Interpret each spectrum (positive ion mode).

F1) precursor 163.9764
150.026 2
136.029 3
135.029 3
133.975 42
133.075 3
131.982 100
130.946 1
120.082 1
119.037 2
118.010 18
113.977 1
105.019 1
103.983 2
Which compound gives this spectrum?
Reads as inorganic or metal-containing ion. A better scan would help confirm this. Eluted at 17.8 min.

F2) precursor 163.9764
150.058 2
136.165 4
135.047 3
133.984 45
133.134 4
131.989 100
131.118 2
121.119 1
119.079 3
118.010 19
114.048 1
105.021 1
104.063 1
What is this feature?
Reads as inorganic or metal-containing ion. A better scan would help confirm this. Eluted at 17.9 min.

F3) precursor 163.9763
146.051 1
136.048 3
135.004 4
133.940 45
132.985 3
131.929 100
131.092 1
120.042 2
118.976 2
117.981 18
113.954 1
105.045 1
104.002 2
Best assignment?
Reads as inorganic or metal-containing ion. A better scan would help confirm this. Eluted at 17.9 min.

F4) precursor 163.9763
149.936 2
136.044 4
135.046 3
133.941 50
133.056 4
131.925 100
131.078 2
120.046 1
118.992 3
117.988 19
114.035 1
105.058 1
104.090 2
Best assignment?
Reads as inorganic or metal-containing ion. A better scan would help confirm this. Eluted at 17.9 min.

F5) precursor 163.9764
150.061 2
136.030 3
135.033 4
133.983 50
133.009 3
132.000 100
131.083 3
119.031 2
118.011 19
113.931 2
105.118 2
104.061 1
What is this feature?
Reads as inorganic or metal-containing ion. A better scan would help confirm this. Eluted at 17.9 min.

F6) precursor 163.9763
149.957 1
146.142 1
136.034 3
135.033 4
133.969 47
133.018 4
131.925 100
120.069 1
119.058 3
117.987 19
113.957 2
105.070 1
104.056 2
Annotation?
Reads as inorganic or metal-containing ion. A better scan would help confirm this. Eluted at 17.9 min.

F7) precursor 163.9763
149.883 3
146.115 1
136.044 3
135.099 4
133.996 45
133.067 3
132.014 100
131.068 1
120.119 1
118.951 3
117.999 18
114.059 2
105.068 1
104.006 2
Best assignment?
Reads as inorganic or metal-containing ion. A better scan would help confirm this. Eluted at 17.9 min.

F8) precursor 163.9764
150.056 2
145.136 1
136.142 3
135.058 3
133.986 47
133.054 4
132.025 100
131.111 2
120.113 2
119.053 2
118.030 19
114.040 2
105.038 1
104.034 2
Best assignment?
Reads as inorganic or metal-containing ion. A better scan would help confirm this. Eluted at 18.0 min.

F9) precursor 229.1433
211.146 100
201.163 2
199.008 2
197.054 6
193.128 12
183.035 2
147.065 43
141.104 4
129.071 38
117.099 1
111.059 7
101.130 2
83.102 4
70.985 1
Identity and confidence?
Ion formula probably C12H21O4+. A better scan would help confirm this. Much of the strong signal is not assigned to this ion. Eluted at 18.0 min.

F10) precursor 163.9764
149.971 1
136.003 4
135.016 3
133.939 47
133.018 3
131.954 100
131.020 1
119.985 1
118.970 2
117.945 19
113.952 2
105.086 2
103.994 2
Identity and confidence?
Reads as inorganic or metal-containing ion. A better scan would help confirm this. Eluted at 18.0 min.

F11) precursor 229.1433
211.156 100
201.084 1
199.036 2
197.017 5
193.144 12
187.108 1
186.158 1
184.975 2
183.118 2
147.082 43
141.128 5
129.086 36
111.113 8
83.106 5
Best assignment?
Ion formula probably C12H21O4+. A better scan would help confirm this. Much of the strong signal is not assigned to this ion. Eluted at 18.0 min.

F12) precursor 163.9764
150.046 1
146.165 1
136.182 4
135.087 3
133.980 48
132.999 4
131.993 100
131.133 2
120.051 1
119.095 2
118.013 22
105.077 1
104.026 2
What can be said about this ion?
Reads as inorganic or metal-containing ion. A better scan would help confirm this. Eluted at 18.0 min.

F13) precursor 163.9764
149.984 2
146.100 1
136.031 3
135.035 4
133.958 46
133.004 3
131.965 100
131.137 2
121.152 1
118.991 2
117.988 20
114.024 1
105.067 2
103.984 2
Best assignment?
Reads as inorganic or metal-containing ion. Eluted at 18.0 min.

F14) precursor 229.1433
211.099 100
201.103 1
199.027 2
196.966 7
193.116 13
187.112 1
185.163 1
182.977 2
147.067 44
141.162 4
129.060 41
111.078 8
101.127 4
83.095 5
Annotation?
Ion formula probably C12H21O4+. A better scan would help confirm this. Much of the strong signal is not assigned to this ion. Eluted at 18.0 min.

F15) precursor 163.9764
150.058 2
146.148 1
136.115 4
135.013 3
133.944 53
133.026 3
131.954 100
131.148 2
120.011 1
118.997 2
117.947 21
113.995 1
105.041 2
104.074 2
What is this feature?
Reads as inorganic or metal-containing ion. A better scan would help confirm this. Eluted at 18.1 min.

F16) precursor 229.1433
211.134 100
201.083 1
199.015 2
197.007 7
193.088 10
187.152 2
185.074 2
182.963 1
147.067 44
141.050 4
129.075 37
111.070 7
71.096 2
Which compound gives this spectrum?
Ion formula probably C12H21O4+. A better scan would help confirm this. Eluted at 18.1 min.
Annotated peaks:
147.067 C6H11O4+ loss of C6H10
211.134 C12H19O3+ loss of H2O

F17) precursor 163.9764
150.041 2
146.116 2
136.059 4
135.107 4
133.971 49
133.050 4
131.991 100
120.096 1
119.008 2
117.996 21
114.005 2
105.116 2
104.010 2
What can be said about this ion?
Reads as inorganic or metal-containing ion. A better scan would help confirm this. Eluted at 18.1 min.

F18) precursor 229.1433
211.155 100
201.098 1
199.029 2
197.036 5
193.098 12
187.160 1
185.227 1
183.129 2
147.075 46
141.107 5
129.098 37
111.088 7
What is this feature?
Ion formula probably C12H21O4+. A better scan would help confirm this. Much of the strong signal is not assigned to this ion. Eluted at 18.1 min.

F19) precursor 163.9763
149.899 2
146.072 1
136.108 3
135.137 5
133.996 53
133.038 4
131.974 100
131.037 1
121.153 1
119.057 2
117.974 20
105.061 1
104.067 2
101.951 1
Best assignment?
Reads as inorganic or metal-containing ion. Eluted at 18.1 min.

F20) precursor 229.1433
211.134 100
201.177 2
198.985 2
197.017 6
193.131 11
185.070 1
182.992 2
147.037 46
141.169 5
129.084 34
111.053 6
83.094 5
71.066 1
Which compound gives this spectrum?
Ion formula probably C12H21O4+. A better scan would help confirm this. Eluted at 18.1 min.
Annotated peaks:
211.134 C12H19O3+ loss of H2O

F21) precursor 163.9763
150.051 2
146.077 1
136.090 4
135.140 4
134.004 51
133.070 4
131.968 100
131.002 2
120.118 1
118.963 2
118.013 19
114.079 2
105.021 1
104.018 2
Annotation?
Reads as inorganic or metal-containing ion. A better scan would help confirm this. Eluted at 18.1 min.

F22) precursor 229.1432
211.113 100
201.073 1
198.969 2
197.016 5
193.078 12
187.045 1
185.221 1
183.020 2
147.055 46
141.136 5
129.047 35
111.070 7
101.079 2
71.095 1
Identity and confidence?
The ion is C12H21O4+. A better scan would help confirm this. Much of the strong signal is not assigned to this ion. Eluted at 18.1 min.

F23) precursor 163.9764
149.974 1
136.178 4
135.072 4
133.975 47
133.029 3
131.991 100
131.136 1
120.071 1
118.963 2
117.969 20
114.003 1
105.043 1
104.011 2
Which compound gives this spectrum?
Reads as inorganic or metal-containing ion. A better scan would help confirm this. Eluted at 18.1 min.

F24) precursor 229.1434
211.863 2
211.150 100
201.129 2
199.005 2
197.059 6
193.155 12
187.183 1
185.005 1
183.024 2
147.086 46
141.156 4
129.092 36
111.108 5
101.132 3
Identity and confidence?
Ion formula probably C12H21O4+. A better scan would help confirm this. Much of the strong signal is not assigned to this ion. Eluted at 18.1 min.

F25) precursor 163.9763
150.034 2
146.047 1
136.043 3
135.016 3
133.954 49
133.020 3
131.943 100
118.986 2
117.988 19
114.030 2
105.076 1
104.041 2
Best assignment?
Reads as inorganic or metal-containing ion. A better scan would help confirm this. Eluted at 18.1 min.

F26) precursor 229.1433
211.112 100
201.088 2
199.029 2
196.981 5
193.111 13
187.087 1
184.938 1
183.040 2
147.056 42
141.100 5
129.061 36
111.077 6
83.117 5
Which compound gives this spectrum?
Ion formula probably C12H21O4+. A better scan would help confirm this. Much of the strong signal is not assigned to this ion. Eluted at 18.1 min.

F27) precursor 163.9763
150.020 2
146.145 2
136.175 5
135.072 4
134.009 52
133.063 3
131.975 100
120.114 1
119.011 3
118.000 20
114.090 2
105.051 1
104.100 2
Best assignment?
Reads as inorganic or metal-containing ion. A better scan would help confirm this. Eluted at 18.2 min.

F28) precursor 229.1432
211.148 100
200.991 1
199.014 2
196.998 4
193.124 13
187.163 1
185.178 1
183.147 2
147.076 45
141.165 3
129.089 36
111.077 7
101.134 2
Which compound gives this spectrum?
Ion formula probably C12H21O4+. A better scan would help confirm this. Much of the strong signal is not assigned to this ion. Eluted at 18.2 min.

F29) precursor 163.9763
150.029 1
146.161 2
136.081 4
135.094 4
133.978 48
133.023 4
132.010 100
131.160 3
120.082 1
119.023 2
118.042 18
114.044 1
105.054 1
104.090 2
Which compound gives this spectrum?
Reads as inorganic or metal-containing ion. A better scan would help confirm this. Eluted at 18.2 min.

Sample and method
Organism or sample type: Homo sapiens
Acquired on: LTQ Orbitrap Velos (Thermo Scientific)
Run details: material: maternal plasma
Study: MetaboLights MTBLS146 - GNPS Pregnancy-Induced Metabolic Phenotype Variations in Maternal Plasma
